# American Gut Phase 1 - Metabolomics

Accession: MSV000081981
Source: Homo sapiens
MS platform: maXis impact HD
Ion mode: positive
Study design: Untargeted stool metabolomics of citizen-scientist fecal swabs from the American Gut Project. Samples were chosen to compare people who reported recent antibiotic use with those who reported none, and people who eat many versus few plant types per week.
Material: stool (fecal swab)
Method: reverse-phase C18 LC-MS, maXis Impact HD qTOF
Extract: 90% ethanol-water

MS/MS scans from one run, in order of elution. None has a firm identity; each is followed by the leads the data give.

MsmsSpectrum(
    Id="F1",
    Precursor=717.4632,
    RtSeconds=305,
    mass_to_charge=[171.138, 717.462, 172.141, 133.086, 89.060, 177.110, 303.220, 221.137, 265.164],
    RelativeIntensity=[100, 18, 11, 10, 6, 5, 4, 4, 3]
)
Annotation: Likely CCCCCCCC(=O)OCCOCCOCCOCCOCCOCCOCCOCCOCCOCCOCCOCCOCCO (C34H68O15, [M+H]+). Class: Fatty Acyls. Confidence 0.75.
Annotated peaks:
- m/z 717.462 C34H69O15+ precursor
- m/z 171.138 C10H19O2+ from *CCOC(=O)CCCCCCC
- m/z 89.060 C4H9O2+ from *CCOCCO
Ranked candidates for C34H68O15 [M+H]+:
- CCCCCCCC(=O)OCCOCCOCCOCCOCCOCCOCCOCCOCCOCCOCCOCCOCCO, p=0.75
- none of these, p=0.25

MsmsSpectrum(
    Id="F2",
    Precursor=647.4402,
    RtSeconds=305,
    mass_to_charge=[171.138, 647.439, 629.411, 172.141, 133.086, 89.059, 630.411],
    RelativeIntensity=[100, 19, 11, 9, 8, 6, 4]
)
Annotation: Fragments with one fitting formula: 89.059 C4H9O2+. Tentative formulas, best first: C40H59N2O5+ (score 0.38, explains 71%); C35H59N4O7+ (score 0.16, explains 74%).

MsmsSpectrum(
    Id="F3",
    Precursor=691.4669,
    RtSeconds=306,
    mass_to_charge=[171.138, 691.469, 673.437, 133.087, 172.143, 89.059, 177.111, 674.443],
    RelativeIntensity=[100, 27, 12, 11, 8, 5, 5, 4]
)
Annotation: Tentatively CCCCCCCC(=O)OCCOCCOCCOCCOCCOCCOCCOCCOCCOCCOCCOCCO (C32H64O14, [M+NH4]+). The selected precursor is its M+1 isotope peak. Confidence 0.55.

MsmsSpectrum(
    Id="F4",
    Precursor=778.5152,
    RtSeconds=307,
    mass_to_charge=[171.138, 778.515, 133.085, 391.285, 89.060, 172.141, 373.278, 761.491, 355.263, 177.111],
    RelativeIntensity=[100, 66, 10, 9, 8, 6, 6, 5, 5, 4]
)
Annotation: Likely CCCCCCCC(=O)OCCOCCOCCOCCOCCOCCOCCOCCOCCOCCOCCOCCOCCOCCO (C36H72O16, [M+NH4]+). Class: Fatty Acyls. Confidence 0.71.
Annotated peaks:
- m/z 778.515 C36H76NO16+ precursor
- m/z 761.491 C36H73O16+
- m/z 391.285 C24H39O4+
- m/z 355.263 C24H35O2+
- m/z 177.111 C8H17O4+ from *CCOCCOCCOCCO
- m/z 171.138 C10H19O2+ from *CCOC(=O)CCCCCCC
- m/z 89.060 C4H9O2+ from *CCOCCO
Ranked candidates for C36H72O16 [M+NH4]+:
- CCCCCCCC(=O)OCCOCCOCCOCCOCCOCCOCCOCCOCCOCCOCCOCCOCCOCCO, p=0.71
- CCCCC(CC)C(=O)OCCOCCOCCOCCOCCOCCOCCOCCOCCOCCOCCOCCOCCOCCO, p=0.04
- none of these, p=0.25

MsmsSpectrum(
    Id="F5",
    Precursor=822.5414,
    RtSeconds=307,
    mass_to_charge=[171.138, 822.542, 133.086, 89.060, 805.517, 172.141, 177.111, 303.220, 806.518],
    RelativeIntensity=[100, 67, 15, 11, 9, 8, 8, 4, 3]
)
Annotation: Likely CCCCCCCC(=O)OCCOCCOCCOCCOCCOCCOCCOCCOCCOCCOCCOCCOCCOCCOCCO (C38H76O17, [M+NH4]+). Class: Fatty Acyls. Confidence 0.72.
Annotated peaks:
- m/z 822.542 C38H80NO17+ precursor
- m/z 805.517 C38H77O17+
- m/z 177.111 C8H17O4+ from *CCOCCOCCOCCO
- m/z 171.138 C10H19O2+ from *CCOC(=O)CCCCCCC
- m/z 89.060 C4H9O2+ from *CCOCCO
Ranked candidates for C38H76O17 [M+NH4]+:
- CCCCCCCC(=O)OCCOCCOCCOCCOCCOCCOCCOCCOCCOCCOCCOCCOCCOCCOCCO, p=0.72
- CCCCC(CC)C(=O)OCCOCCOCCOCCOCCOCCOCCOCCOCCOCCOCCOCCOCCOCCOCCO, p=0.04
- none of these, p=0.24

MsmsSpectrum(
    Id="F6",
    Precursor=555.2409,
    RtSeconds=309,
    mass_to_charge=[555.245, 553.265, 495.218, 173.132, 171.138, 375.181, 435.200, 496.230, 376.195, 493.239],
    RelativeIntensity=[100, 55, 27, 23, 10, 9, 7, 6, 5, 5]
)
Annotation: Mass differences fit C2H4O2 to 495.218. Fragments with one fitting formula: 173.132 C13H17+.

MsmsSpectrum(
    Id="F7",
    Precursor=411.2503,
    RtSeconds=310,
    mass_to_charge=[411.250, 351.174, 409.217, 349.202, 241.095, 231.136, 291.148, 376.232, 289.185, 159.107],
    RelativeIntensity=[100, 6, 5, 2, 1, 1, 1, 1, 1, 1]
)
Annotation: Ion formula probably C24H36NaO4+. This scan alone may not settle the call.

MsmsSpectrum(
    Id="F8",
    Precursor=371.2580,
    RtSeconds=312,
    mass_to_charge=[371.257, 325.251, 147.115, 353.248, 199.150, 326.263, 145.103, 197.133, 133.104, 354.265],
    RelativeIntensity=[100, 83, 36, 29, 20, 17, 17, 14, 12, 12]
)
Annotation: Ion formula C24H35O3+; adduct and structure open. This scan alone may not settle the call. Confidence 0.97.
Annotated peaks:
- m/z 371.257 C24H35O3+ precursor
- m/z 353.248 C24H33O2+
- m/z 325.251 C23H33O+
- m/z 197.133 C15H17+

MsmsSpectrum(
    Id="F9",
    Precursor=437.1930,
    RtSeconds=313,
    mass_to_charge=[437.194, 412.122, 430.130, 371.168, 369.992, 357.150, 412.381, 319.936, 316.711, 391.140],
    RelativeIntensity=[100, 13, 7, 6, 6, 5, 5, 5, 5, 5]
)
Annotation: Ion formula probably C24H30NaO6+. This scan alone may not settle the call.

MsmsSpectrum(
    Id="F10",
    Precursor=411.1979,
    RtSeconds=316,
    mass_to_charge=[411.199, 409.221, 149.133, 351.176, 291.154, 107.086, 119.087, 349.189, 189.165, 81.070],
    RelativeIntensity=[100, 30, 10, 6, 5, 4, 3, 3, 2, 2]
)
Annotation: Ion formula C19H32NaO8+; adduct and structure open. This scan alone may not settle the call.

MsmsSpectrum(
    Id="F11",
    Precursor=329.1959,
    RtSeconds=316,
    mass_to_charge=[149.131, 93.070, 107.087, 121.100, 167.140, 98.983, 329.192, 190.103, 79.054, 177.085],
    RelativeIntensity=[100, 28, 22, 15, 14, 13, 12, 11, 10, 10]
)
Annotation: Ion formula probably C17H29O6+. Confidence 0.59.
Annotated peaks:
- m/z 329.192 C17H29O6+ precursor
- m/z 149.131 C11H17+
- m/z 121.100 C9H13+
- m/z 93.070 C7H9+
- m/z 79.054 C6H7+

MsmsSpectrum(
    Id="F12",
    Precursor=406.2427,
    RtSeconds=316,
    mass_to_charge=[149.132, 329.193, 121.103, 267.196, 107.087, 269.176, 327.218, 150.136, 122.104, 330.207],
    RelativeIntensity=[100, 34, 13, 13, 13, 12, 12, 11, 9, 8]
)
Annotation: Ion formula probably C19H36NO8+. This scan alone may not settle the call. Confidence 0.83.
Annotated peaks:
- m/z 269.176 C18H23NO+•
- m/z 267.196 C16H27O3+
- m/z 149.132 C11H17+

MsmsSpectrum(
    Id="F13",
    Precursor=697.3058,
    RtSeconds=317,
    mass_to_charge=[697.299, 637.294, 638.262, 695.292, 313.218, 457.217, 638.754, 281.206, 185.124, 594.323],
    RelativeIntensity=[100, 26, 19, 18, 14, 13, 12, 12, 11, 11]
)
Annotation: Ion formula probably C32H50NaO15+. This scan alone may not settle the call.

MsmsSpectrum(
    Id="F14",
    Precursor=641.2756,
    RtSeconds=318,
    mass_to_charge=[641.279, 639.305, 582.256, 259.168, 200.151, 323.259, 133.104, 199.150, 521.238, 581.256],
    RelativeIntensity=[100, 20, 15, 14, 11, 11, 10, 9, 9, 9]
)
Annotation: Ion formula probably C29H46NaO14+. This scan alone may not settle the call.

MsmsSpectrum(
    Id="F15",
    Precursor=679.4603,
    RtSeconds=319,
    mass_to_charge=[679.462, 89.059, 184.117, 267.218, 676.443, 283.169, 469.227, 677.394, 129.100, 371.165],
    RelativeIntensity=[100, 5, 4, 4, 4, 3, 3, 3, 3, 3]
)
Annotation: Ion formula probably C33H68NaO12+. This ion alone may not settle the call.

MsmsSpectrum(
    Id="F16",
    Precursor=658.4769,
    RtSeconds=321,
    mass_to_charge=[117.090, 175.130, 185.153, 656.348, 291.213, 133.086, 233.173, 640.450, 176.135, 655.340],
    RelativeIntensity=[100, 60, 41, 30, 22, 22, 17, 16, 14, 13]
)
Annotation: Ion formula probably C32H68NO12+. The call may need more than this one scan.

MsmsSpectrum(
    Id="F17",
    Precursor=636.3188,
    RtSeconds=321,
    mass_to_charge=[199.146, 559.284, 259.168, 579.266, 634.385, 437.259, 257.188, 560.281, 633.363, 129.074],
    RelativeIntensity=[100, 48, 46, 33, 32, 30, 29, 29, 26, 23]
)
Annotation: No confident match or formula.

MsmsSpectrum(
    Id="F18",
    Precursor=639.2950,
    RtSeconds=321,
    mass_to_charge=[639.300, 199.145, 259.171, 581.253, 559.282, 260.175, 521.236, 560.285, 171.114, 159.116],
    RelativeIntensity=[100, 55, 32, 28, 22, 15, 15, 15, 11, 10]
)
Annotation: Ion formula probably C30H48NaO13+. This scan alone may not settle the call. Confidence 0.78.
Annotated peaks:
- m/z 639.300 C30H48NaO13+ precursor
- m/z 581.253 C27H42NaO12+
- m/z 159.116 C12H15+

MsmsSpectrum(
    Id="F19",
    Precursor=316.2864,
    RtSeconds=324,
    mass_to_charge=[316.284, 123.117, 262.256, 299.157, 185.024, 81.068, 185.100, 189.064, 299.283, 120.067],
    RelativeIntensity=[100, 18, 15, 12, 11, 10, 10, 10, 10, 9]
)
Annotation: Ion formula probably C18H38NO3+. This scan alone may not settle the call.

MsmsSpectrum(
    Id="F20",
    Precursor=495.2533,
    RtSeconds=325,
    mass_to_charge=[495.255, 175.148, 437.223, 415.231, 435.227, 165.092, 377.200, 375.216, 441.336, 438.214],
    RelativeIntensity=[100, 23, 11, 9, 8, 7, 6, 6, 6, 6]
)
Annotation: Ion formula probably C24H40NaO9+. This scan alone may not settle the call.

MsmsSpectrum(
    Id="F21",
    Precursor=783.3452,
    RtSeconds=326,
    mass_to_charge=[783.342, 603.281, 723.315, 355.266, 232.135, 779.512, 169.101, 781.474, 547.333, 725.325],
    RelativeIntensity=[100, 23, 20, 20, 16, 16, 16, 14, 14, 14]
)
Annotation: Ion formula probably C36H56NaO17+. This scan alone may not settle the call.

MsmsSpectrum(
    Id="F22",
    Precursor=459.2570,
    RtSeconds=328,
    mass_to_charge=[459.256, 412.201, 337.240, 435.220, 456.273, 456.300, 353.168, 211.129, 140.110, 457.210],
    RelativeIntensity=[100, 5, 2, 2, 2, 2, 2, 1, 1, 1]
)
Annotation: Ion formula probably C21H40NaO9+. This ion alone may not settle the call.

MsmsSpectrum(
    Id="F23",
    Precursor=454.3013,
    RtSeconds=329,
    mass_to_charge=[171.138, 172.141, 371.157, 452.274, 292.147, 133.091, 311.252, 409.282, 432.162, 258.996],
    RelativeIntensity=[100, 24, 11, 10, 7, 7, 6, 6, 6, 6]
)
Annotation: C21H44NO9+; most likely C21H40O9 as [M+NH4]+. No structure assigned. This scan alone may not settle the call. Confidence 0.91.
Annotated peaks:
- m/z 171.138 C10H19O2+
Ranked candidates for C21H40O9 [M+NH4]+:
- CCCCCCCC(=O)OCCOCCOCCOCCOCCOCC(=O)OC, p=0.23
- CCCCCCCC(=O)OCCOCCOCCOCCOCCOCCC(=O)O, p=0.22
- none of these, p=0.55

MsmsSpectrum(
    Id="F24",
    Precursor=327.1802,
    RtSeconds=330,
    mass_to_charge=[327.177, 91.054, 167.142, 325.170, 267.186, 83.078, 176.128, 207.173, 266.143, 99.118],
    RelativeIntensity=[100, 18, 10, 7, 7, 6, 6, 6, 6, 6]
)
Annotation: Fragments with one fitting formula: 91.054 C7H7+. Possible markers: 91.054 (benzyl or tropylium).

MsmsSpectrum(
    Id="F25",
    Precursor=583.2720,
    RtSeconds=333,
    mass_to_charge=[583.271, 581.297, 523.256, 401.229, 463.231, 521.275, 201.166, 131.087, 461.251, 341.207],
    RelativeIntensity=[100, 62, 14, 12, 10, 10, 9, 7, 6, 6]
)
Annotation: Ion formula probably C27H44NaO12+. This scan alone may not settle the call.

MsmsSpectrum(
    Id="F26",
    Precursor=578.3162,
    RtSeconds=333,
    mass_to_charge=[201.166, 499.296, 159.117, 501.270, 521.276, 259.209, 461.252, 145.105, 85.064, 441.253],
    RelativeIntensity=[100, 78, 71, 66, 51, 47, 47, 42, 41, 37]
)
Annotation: Ion formula probably C27H48NO12+. This scan alone may not settle the call.

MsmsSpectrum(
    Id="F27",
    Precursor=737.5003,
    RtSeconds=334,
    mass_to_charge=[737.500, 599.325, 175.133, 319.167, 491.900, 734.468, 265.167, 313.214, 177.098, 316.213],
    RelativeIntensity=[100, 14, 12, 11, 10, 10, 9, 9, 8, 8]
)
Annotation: Ion formula C36H74NaO13+; adduct and structure open. This ion alone may not settle the call.

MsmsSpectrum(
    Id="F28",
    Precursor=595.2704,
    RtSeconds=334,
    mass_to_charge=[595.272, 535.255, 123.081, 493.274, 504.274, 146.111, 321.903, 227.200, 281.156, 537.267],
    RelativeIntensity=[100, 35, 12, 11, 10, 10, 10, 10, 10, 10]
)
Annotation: Ion formula probably C28H44NaO12+. This scan alone may not settle the call. Confidence 0.71.
Annotated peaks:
- m/z 595.272 C28H44NaO12+ precursor
- m/z 535.255 C28H39O10+
- m/z 504.274 C28H40O8+•
- m/z 493.274 C25H42NaO8+
- m/z 227.200 C14H27O2+
- m/z 123.081 C8H11O+

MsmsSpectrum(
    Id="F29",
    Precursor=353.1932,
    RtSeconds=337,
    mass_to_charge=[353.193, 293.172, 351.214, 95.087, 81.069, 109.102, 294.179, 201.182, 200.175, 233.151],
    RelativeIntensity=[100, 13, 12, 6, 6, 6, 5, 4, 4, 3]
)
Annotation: Ion formula probably C17H30NaO6+.

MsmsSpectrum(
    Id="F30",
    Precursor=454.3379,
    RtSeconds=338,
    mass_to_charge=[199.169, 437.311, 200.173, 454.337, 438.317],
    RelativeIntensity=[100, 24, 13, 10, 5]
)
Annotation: Likely CCCCCCCCCC(=O)OCCOCCOCCOCCOCCOCCO (C22H44O8, [M+NH4]+). Class: Fatty Acyls. Confidence 0.77.
Annotated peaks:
- m/z 454.337 C22H48NO8+ precursor
- m/z 437.311 C22H45O8+
- m/z 199.169 C12H23O2+ from *CCOC(=O)CCCCCCCCC
Ranked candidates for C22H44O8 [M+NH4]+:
- CCCCCCCCCC(=O)OCCOCCOCCOCCOCCOCCO, p=0.77
- none of these, p=0.23
